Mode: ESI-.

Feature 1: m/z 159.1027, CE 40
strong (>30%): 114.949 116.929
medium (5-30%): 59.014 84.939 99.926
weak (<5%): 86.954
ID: Ion C8H15O3-, likely [M-H]- of C8H16O3; structure open. Much of the strong signal is not assigned to this ion. The spectrum may be mixed. Retention time: 0.8 min.

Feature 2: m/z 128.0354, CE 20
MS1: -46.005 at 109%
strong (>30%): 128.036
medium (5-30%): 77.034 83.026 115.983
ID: Composition C5H6NO3-; not identified further. This scan alone may not settle the call. Retention time: 1.0 min.

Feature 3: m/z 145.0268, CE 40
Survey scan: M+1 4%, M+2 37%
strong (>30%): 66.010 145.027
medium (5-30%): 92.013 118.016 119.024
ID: Neutral losses: HCN to 118.016. Composition C5HN6-; not identified further. This scan alone may not settle the call. Retention time: 0.8 min.

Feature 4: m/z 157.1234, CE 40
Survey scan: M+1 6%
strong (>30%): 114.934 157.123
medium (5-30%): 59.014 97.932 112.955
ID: Ion C9H17O2-, likely [M-H]- of C9H18O2; structure open. Retention time: 0.8 min.

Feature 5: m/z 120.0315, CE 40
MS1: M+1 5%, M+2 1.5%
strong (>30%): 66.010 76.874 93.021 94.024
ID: Neutral losses: HCN to 93.021. Ion C4H2N5-, likely [M-H]- of C4H3N5; structure open. Retention time: 1.0 min.
Chance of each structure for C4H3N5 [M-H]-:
  0.09 2H-triazolo[4,5-d]pyrimidine, c1ncc2n[nH]nc2n1
  0.04 5H-pyrazolo[4,3-d]triazine, c1n[nH]c2cnnnc12
  0.87 none of these

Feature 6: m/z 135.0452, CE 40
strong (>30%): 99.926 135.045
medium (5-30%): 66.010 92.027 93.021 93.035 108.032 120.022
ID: Ion C8H7O2-, likely [M-H]- of C8H8O2; structure open. The spectrum may be mixed. Retention time: 0.9 min.

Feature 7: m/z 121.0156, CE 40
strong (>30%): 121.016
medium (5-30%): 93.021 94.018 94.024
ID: Neutral losses: CO to 93.021. Ion formula probably C4HN4O-. The spectrum may be mixed. Retention time: 1.0 min.

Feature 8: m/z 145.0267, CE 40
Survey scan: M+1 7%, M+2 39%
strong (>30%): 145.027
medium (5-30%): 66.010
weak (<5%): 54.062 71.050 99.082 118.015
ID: Neutral losses: HCN to 118.015. Ion C5HN6-, likely [M-H]- of C5H2N6; structure open. Retention time: 1.0 min.

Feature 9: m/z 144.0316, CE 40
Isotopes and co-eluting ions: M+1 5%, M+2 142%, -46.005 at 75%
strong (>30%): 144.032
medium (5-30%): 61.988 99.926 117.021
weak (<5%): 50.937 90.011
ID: Neutral losses: HCN to 117.021. Ion formula probably C6H2N5-. Retention time: 0.9 min.

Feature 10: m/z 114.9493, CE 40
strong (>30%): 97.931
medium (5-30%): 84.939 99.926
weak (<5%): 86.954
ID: Likely inorganic or metal-containing ion. The spectrum may be mixed. Retention time: 0.9 min.

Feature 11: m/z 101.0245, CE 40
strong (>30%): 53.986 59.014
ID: Neutral losses: C2H2O to 59.014. Composition C4H5O3-; not identified further. This scan alone may not settle the call. The spectrum may be mixed. Retention time: 0.8 min.

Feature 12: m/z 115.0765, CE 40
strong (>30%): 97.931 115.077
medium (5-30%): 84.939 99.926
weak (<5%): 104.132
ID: Composition C6H11O2-; not identified further. This scan alone may not settle the call. The spectrum may be mixed. Retention time: 0.8 min.

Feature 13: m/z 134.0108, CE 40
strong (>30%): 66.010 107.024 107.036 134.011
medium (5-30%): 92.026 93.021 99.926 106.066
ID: Unknown. The spectrum may be mixed. Retention time: 0.8 min.

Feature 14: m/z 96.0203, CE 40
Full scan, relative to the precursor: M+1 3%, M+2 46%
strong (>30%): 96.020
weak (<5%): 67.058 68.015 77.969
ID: Ion C3H2N3O-, likely [M-H]- of C3H3N3O; structure open. Retention time: 0.8 min.

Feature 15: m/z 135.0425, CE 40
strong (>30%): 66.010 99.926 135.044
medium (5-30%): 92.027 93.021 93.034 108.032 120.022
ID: Neutral losses: HCN to 108.032. Ion C4H3N6-, likely [M-H]- of C4H4N6; structure open. The spectrum may be mixed. Retention time: 0.9 min.

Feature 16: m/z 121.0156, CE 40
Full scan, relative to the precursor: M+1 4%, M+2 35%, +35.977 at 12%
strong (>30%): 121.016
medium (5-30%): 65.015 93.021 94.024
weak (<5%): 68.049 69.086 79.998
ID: Neutral losses: CO to 93.021. Ion formula probably C4HN4O-. Retention time: 0.9 min.

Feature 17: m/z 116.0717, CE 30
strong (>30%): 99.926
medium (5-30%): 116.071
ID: Ion formula probably C5H10NO2-. Much of the strong signal is not assigned to this ion. The spectrum may be mixed. Retention time: 0.9 min.

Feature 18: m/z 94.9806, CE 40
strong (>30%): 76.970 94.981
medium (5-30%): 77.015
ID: Neutral losses: H2O to 76.970. Ion CH3O3S-, likely [M-H]- of CH4O3S; structure open. This scan alone may not settle the call. Retention time: 1.0 min.
Chance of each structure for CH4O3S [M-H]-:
  0.23 Methanesulfonic acid, CS(=O)(=O)O
  0.77 none of these

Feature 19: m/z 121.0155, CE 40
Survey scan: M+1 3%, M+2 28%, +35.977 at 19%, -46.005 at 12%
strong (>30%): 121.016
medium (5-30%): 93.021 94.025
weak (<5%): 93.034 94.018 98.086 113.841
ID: Neutral losses: CO to 93.021. Ion formula probably C4HN4O-. This scan alone may not settle the call. Retention time: 0.8 min.

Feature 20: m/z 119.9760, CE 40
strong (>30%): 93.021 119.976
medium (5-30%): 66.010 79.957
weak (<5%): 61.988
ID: Ion C2H2NO3S-, likely [M-H]- of C2H3NO3S; structure open. The spectrum may be mixed. Retention time: 1.0 min.

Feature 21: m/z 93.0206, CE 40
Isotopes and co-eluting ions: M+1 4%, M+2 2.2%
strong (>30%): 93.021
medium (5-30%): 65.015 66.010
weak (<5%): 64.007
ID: Neutral losses: HCN to 66.010. Ion C3HN4-, likely [M-H]- of C3H2N4; structure open. Retention time: 0.9 min.

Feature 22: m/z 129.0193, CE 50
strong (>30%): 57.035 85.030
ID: Neutral losses: CO2 to 85.030. Composition C5H5O4-; not identified further. This scan alone may not settle the call. The spectrum may be mixed. Retention time: 0.8 min.

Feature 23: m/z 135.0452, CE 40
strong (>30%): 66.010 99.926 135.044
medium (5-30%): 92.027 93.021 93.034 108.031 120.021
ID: Neutral losses: C2H2O to 93.034. Ion C8H7O2-, likely [M-H]- of C8H8O2; structure open. The spectrum may be mixed. Retention time: 0.8 min.

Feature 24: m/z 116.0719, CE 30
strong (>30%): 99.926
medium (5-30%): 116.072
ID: Composition C5H10NO2-; not identified further. This scan alone may not settle the call. Much of the strong signal is not assigned to this ion. The spectrum may be mixed. Retention time: 0.9 min.

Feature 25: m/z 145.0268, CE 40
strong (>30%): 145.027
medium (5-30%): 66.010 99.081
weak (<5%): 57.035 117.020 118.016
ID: Ion formula probably C5HN6-. This scan alone may not settle the call. The spectrum may be mixed. Retention time: 0.9 min.

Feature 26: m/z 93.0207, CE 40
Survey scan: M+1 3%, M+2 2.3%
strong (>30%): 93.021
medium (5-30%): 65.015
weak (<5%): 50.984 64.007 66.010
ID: Neutral losses: HCN to 66.010. Ion C3HN4-, likely [M-H]- of C3H2N4; structure open. Retention time: 1.0 min.

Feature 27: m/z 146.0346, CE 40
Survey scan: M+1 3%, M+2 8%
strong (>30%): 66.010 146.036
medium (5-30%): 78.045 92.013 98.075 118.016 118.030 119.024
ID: Neutral losses: HCN to 119.024. Ion formula probably C7H4N3O-. Retention time: 1.0 min.

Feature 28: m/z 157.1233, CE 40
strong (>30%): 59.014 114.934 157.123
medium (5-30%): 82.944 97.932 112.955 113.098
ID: Ion C9H17O2-, likely [M-H]- of C9H18O2; structure open. The spectrum may be mixed. Retention time: 1.0 min.

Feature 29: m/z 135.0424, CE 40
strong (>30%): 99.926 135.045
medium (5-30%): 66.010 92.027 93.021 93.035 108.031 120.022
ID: Composition C4H3N6-; not identified further. This scan alone may not settle the call. The spectrum may be mixed. Retention time: 0.8 min.

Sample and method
Instrument: Thermo Orbitrap Exploris 120
This injection: run type: pooled QC; material: Colon; chromatography: HILIC; Premier ZHILIC column (2.1 × 100 mm, 1.7 μm)
Data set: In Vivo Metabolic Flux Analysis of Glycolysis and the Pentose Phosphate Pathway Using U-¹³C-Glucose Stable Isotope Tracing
